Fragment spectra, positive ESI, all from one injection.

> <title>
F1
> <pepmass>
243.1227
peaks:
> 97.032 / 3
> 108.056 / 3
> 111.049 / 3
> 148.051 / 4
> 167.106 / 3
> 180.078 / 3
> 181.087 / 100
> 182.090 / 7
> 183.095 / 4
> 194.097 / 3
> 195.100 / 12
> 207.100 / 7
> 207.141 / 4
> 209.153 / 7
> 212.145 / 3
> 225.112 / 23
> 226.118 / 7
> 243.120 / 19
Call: C12H19O5+; most likely C12H18O5 as [M+H]+. No structure assigned. This scan alone may not settle the call. Confidence 0.73. RT 3.0 min.
Peaks: 181.087 C10H13O3+ (C2H6O2 lost); 195.100 C11H15O3+ (CH4O2 lost); 225.112 C12H17O4+ (H2O lost); 243.120 C12H19O5+ (precursor)

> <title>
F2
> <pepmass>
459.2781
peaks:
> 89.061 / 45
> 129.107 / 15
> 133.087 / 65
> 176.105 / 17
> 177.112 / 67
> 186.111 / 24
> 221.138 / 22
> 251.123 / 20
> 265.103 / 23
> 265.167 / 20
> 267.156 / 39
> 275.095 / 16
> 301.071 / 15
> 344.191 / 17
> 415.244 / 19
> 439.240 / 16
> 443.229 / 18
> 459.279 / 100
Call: [M+H]+ of C20H42O11; best candidate, uncertain: decaethylene glycol, OCCOCCOCCOCCOCCOCCOCCOCCOCCOCCO. Much of the strong signal is not assigned to this ion. RT 3.0 min.

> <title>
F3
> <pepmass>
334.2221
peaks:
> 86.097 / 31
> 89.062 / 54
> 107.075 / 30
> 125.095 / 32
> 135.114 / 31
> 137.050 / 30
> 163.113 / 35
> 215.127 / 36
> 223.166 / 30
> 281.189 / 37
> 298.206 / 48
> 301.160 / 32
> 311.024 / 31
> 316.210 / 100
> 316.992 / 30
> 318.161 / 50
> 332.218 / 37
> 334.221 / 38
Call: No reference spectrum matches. Formula: undetermined. Losses from the precursor: H2O to 316.210. Low-mass fragments fit 163.113 C11H15O+, 86.097 C5H12N+. RT 3.0 min.

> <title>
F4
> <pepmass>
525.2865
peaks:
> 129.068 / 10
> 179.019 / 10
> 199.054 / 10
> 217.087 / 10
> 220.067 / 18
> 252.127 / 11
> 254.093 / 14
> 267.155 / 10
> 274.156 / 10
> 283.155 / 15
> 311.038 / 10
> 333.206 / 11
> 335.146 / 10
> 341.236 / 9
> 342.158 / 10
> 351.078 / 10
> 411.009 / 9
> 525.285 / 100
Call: Best ion formula, uncertain: C22H46NaO12+. This ion alone may not settle the call. RT 3.0 min.

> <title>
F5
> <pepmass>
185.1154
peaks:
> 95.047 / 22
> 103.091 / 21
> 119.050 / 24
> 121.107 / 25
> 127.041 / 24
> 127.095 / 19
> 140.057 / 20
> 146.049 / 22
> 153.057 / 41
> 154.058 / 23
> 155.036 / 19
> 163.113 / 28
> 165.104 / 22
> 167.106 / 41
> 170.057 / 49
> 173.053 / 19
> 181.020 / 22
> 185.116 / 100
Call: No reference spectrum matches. Formula: undetermined. Losses from the precursor: C2H7N to 140.057. RT 3.0 min.

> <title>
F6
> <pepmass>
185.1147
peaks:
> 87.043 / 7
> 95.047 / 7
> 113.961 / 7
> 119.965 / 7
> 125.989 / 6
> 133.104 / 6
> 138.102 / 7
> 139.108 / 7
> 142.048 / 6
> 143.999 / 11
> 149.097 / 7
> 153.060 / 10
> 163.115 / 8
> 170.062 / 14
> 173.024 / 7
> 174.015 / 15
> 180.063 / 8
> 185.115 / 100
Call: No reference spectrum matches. Formula: undetermined. Losses from the precursor: CH2O2 to 139.108. Low-mass fragments fit 87.043 C4H7O2+. RT 3.0 min.

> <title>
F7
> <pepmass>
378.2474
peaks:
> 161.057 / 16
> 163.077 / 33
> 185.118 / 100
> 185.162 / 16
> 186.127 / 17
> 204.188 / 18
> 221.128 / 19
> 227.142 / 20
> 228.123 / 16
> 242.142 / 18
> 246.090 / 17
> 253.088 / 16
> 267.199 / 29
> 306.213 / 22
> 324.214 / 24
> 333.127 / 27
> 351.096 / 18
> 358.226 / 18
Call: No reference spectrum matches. Formula: undetermined. Losses from the precursor: 3 H2O to 324.214. RT 3.0 min.

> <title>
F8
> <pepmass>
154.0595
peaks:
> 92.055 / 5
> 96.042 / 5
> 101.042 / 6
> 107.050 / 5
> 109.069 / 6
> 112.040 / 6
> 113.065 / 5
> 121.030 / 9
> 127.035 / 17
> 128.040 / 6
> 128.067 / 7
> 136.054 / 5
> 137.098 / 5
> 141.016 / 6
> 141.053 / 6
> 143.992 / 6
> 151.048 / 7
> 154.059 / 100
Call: Best ion formula, uncertain: C4H9N3NaO2+. This spectrum alone may not be enough to confirm it. RT 3.1 min.

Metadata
Species: Homo sapiens
Acquired on: maXis
Preparation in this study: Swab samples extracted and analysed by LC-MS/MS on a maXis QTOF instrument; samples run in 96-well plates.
Run details: material: skin of right hand
Project: Amazon skin and environmental samples
